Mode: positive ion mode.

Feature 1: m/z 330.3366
strong (10-100%): 330.3357 [precursor], 312.3249 [C20H42NO+ loss of H2O]
weak (0-10%): 106.0861
ID: Composition C20H44NO2+; not identified further. Retention time: 7.1 min.

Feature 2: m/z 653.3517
strong (10-100%): 653.3512 [precursor], 465.2471, 437.2139 [C21H34NaO8+]
weak (0-10%): 651.3904, 466.2506, 211.0939 [C9H16NaO4+], 651.3404, 438.2216 [C21H35NaO8+•], 179.1108, 239.1257 [C11H20NaO4+], 227.1293, 371.1674 [C16H28NaO8+], 443.2599 [C21H40NaO8+], 617.3800, 650.3710, 211.0674, 650.4246
ID: Ion formula probably C32H54NaO12+. Retention time: 7.2 min.

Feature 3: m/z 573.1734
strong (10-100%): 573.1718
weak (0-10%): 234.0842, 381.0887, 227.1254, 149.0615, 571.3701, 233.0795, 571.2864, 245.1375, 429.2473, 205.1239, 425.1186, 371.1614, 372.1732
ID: Ion formula probably C30H30NaO10+. This scan alone may not settle the call. Retention time: 7.2 min.

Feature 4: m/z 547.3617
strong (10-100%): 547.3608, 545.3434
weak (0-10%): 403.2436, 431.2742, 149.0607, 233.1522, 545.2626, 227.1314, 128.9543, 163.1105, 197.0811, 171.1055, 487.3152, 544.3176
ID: Ion formula probably C30H52NaO7+. Retention time: 7.3 min.

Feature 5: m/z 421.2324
strong (10-100%): 419.1828, 421.2320 [precursor], 321.1441 [C12H27NaO6P+], 146.9813 [C2H5NaO4P+], 221.0547 [C6H15NaO5P+]
weak (0-10%): 203.0443 [C6H13NaO4P+], 337.2079, 322.1448, 141.0867, 319.1916, 419.2777, 285.1095, 120.9662, 369.1937, 419.2362, 133.1025, 351.1847, 290.0780, 147.9847, 222.0570
ID: Composition C18H39NaO7P+; not identified further. This scan alone may not settle the call. Retention time: 7.4 min.

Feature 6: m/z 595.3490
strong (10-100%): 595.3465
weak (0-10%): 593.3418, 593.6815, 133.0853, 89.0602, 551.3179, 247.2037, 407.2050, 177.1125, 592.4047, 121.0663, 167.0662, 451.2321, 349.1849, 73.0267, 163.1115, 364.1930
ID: Fragments with one fitting formula: 163.1115 C11H15O+, 89.0602 C4H9O2+. Often a marker: 89.0602 (polyethylene glycol unit); isomers are possible. Retention time: 7.4 min.

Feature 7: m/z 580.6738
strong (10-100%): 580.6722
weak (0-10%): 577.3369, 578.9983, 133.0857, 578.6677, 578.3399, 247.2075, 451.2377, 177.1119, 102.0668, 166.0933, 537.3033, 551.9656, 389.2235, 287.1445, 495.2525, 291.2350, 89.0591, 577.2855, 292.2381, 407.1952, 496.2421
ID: Fragments with one fitting formula: 133.0857 C6H13O3+, 89.0591 C4H9O2+. Often a marker: 133.0857 (polyethylene glycol unit), 89.0591 (polyethylene glycol unit); isomers are possible. Retention time: 7.4 min.

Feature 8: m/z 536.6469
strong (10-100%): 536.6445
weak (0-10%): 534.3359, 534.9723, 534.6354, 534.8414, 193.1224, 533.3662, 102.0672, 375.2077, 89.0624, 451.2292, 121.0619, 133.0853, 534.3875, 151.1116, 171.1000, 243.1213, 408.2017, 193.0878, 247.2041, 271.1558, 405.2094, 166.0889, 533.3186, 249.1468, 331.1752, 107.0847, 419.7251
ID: Likely inorganic or metal-containing ion. This scan alone may not settle the call. Retention time: 7.4 min.

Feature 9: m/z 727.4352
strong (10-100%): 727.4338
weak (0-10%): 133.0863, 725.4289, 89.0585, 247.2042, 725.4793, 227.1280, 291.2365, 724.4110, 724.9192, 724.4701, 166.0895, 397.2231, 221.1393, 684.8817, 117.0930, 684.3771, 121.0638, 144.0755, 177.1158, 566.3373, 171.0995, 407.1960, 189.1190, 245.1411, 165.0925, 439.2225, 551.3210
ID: Fragments with one fitting formula: 133.0863 C6H13O3+. Often a marker: 133.0863 (polyethylene glycol unit); isomers are possible. Retention time: 7.4 min.

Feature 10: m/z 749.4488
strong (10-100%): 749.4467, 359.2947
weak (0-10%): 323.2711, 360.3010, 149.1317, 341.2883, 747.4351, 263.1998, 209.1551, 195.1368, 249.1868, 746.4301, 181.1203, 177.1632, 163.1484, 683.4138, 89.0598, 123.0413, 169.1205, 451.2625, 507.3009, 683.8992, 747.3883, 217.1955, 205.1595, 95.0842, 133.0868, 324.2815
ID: Fragments with one fitting formula: 163.1484 C12H19+, 149.1317 C11H17+, 89.0598 C4H9O2+. Retention time: 7.5 min.

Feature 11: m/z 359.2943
strong (10-100%): 135.1167 [C10H15+], 121.1005 [C9H13+], 149.1320 [C11H17+], 107.0846 [C8H11+], 95.0848 [C7H11+], 163.1472 [C12H19+], 109.1013 [C8H13+], 359.2955 [precursor], 93.0704 [C7H9+], 161.1335, 123.1167 [C9H15+], 195.1366, 81.0709, 119.0860 [C9H11+], 147.1173 [C11H15+], 133.1010 [C10H13+], 163.1110 [C11H15O+], 209.1528 [C13H21O2+], 263.2005 [C17H27O2+ loss of C7H12], 187.1495, 245.2280, 189.1614, 203.1790 [C15H23+], 217.1939 [C16H25+], 175.1466, 159.1172 [C12H15+], 177.1263 [C12H17O+], 177.1634 [C13H21+]
ID: Tentatively Lithocholic acid, CC(CCC(=O)O)C1CCC2C3CCC4CC(O)CCC4(C)C3CCC12C (C24H40O3, [M+H-H2O]+). Retention time: 7.5 min.
Structure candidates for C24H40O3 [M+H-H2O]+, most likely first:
  Lithocholic acid, CC(CCC(=O)O)C1CCC2C3CCC4CC(O)CCC4(C)C3CCC12C: 59%
  CC(CCC(=O)O)C1CCC2C3CCC4CCCC(O)C4(C)C3CCC12C: 4%
  7alpha-Hydroxy-5beta-cholan-24-oic Acid, CC(CCC(=O)O)C1CCC2C3C(O)CC4CCCCC4(C)C3CCC12C: 3%
  other: 34%

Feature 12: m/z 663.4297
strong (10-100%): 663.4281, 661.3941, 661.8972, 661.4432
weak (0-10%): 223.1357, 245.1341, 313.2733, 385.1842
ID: Composition C32H64NaO12+; not identified further. Another ion of the same compound would help confirm this. Much of the strong signal is not assigned to this ion. Retention time: 7.5 min.

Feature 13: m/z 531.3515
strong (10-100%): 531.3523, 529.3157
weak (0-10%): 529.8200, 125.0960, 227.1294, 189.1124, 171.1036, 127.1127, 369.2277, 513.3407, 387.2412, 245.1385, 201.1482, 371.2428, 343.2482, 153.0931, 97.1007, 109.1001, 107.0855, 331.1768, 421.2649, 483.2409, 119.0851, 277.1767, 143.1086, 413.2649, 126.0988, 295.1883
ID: Ion formula probably C28H51O9+. This scan alone may not settle the call. Retention time: 7.5 min.

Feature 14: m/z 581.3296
strong (10-100%): 581.3302 [precursor], 393.2255, 437.2141 [C21H34NaO8+]
weak (0-10%): 211.0938 [C9H16NaO4+], 227.1274 [C12H19O4+], 371.2410, 579.3177, 394.2269, 579.3530, 125.0964 [C8H13O+], 171.1013 [C9H15O3+], 558.0112, 189.1095, 372.2486, 385.1780, 127.1114 [C8H15O+], 415.2367, 438.2239, 578.3322, 578.3735, 395.2318, 212.0965, 193.0814, 301.1375, 107.0868, 379.2068
ID: Ion formula probably C29H50NaO10+. Retention time: 7.6 min.

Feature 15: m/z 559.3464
strong (10-100%): 227.1281 [C12H19O4+], 171.1017 [C9H15O3+], 371.2420 [C20H35O6+], 125.0964 [C8H13O+], 397.2217 [C21H33O7+], 415.2336 [C21H35O8+], 189.1126 [C9H17O4+], 541.3336, 228.1296, 127.1130, 559.3505 [precursor], 372.2495, 398.2266, 107.0840
weak (0-10%): 153.0889, 556.3286, 557.3062, 97.0990, 135.0802 [C9H11O+], 245.1406, 172.1042, 201.1517, 191.1052, 542.3433, 109.0993, 416.2361, 190.1206, 353.2367
ID: Ion formula probably C29H51O10+. Retention time: 7.6 min.

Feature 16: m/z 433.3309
strong (10-100%): 255.2111 [C19H27+], 273.2227, 256.2139, 161.1317 [C12H17+], 415.3219 [C27H43O3+ loss of H2O], 274.2249, 145.1009 [C11H13+]
weak (0-10%): 430.3246, 147.1166 [C11H15+], 159.1165 [C12H15+], 173.1324 [C13H17+], 416.3228, 433.3322 [precursor], 357.2783 [C24H37O2+ loss of C3H8O2], 107.0838, 431.2724, 85.0634, 358.2806, 133.1003, 311.2923, 397.3170, 121.1005, 160.1186, 137.1322, 398.3127, 123.1171, 113.0599, 123.0816
ID: Tentatively Barbourgenin, CC1C2C(CC3C4CCC5CC(O)CCC5(C)C4CCC32C)OC12CCC(CO)CO2 or a related isomer (C27H44O4, [M+H]+). Retention time: 7.6 min.

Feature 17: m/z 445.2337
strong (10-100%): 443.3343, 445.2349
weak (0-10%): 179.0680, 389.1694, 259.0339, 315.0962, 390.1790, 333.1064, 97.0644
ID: Ion formula probably C20H39NaO7P+. Much of the strong signal is not assigned to this ion. Retention time: 8.0 min.

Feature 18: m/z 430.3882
strong (10-100%): 311.2943 [C20H39O2+], 312.2955, 430.3856 [precursor]
weak (0-10%): 313.3010, 311.2267, 109.1014, 131.0837, 90.9785
ID: Tentatively bis(2-hydroxyethyl)-methyl-(2-octadecanoyloxyethyl)azanium, CCCCCCCCCCCCCCCCCC(=O)OCC[N+](C)(CCO)CCO or a related isomer (C25H52NO4, [M]+). Retention time: 8.1 min.
Structure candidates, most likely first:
  bis(2-hydroxyethyl)-methyl-(2-octadecanoyloxyethyl)azanium, CCCCCCCCCCCCCCCCCC(=O)OCC[N+](C)(CCO)CCO as [M]+: 62%
  2-(2-prop-2-enoxyethoxy)ethyl octadecanoate, C=CCOCCOCCOC(=O)CCCCCCCCCCCCCCCCC as [M+NH4]+: 4%
  2-[2-[2-(methylamino)ethoxy]ethoxy]ethyl octadecanoate, CCCCCCCCCCCCCCCCCC(=O)OCCOCCOCCNC as [M+H]+: 3%
  other: 31%

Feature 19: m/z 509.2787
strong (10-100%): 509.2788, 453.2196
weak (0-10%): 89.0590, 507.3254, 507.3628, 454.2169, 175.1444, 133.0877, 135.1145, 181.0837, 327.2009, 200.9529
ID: Ion formula probably C29H43NaO4P+. Another ion of the same compound would help confirm this. Retention time: 8.1 min.

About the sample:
Organism or sample type: Homo sapiens
Instrument: maXis
Study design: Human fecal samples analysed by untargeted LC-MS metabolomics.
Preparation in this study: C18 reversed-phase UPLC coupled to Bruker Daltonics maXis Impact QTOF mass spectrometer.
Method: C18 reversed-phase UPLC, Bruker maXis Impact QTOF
Material: feces
Study: ONR - Human- QTOF
Tags: human, fecal
Repository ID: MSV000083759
